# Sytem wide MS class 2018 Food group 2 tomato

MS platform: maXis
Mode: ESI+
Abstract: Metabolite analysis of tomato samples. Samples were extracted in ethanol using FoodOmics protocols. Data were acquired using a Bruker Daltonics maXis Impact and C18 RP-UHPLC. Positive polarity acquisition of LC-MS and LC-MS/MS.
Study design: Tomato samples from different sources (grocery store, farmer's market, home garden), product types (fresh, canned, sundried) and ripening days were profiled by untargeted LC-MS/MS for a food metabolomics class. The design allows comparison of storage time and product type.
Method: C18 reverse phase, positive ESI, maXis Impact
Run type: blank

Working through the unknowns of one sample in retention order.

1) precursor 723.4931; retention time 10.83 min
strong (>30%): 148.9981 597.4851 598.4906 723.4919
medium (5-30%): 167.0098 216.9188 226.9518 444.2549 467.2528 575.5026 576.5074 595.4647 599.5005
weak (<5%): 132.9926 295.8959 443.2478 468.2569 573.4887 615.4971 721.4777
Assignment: [M+Na]+ of C39H73O8P; a weak lead is CCCCCC=CCC=CCCCCCCCC(=O)OCC(COP(=O)(O)OCC)OC(=O)CCCCCCCCCCCCCCC or something close to it.
Peak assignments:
  m/z 148.9981 C2H7NaO4P+
  m/z 467.2528 C23H41NaO6P+
  m/z 598.4906 C37H67NaO4+•
  m/z 599.5005 C37H68NaO4+
  m/z 723.4919 precursor
Structure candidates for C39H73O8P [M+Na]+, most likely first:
  1-palmitoyl-2-linoleoyl-glycero-3-phosphoethanol, CCCCCC=CCC=CCCCCCCCC(=O)OC(COC(=O)CCCCCCCCCCCCCCC)COP(=O)(O)OCC, p=30%
  CCCCCC=CCC=CCCCCCCCC(=O)OCC(COP(=O)(O)OCC)OC(=O)CCCCCCCCCCCCCCC, p=20%
  CCCCCC=CCC=CCCCCCCCC(=O)OC(COC(=O)C(C)CCCCCCCCCCCCC)COP(=O)(O)OCC, p=4%
  not listed, p=46%

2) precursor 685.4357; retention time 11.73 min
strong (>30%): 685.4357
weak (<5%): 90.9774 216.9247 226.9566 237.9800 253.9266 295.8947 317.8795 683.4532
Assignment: Composition C42H63NaO4P+; not identified further. Another ion of the same compound would help confirm this.

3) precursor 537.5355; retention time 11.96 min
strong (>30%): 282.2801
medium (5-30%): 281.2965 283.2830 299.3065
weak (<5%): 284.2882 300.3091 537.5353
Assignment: [M+H]+ of C34H68N2O2; a weak lead is N-[2-(hexadecanoylamino)ethyl]hexadecanamide, CCCCCCCCCCCCCCCC(=O)NCCNC(=O)CCCCCCCCCCCCCCC or something close to it. Class: Fatty Acyls.
Peak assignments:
  m/z 281.2965 C18H37N2+
  m/z 282.2801 C18H36NO+
  m/z 299.3065 C18H39N2O+
  m/z 537.5353 precursor
Structure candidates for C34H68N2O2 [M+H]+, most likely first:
  N-[2-(hexadecanoylamino)ethyl]hexadecanamide, CCCCCCCCCCCCCCCC(=O)NCCNC(=O)CCCCCCCCCCCCCCC, p=68%
  not listed, p=32%

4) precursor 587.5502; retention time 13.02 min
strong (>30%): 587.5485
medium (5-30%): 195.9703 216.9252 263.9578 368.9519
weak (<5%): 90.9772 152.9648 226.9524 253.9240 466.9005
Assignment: Composition C36H72N2NaO2+; not identified further. Another ion of the same compound would help confirm this.

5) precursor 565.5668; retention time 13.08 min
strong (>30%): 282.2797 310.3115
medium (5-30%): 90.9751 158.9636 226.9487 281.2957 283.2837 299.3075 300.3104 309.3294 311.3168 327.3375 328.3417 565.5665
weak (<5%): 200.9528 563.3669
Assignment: [M+H]+ of C36H72N2O2; probably N-[2-(hexadecanoylamino)ethyl]octadecanamide, CCCCCCCCCCCCCCCCCC(=O)NCCNC(=O)CCCCCCCCCCCCCCC or a near isomer.
Peak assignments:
  m/z 281.2957 C18H37N2+
  m/z 282.2797 C18H36NO+
  m/z 299.3075 C18H39N2O+
  m/z 310.3115 C20H40NO+
  m/z 327.3375 C20H43N2O+
  m/z 565.5665 precursor
Structure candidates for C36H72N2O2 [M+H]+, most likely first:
  N-[2-(hexadecanoylamino)ethyl]octadecanamide, CCCCCCCCCCCCCCCCCC(=O)NCCNC(=O)CCCCCCCCCCCCCCC, p=73%
  not listed, p=27%

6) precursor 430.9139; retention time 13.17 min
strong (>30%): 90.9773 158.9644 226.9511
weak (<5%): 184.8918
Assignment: Likely inorganic or metal-containing ion.

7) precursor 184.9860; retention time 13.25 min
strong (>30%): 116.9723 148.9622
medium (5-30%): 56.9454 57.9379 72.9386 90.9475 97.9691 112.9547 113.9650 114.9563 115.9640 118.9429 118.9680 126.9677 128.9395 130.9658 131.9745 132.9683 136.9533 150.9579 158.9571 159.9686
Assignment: Likely inorganic or metal-containing ion.

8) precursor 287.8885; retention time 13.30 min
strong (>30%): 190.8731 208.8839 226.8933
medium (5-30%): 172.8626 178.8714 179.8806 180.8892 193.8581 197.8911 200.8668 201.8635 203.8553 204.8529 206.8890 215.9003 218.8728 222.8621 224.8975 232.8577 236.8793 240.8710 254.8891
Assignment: Likely inorganic or metal-containing ion.
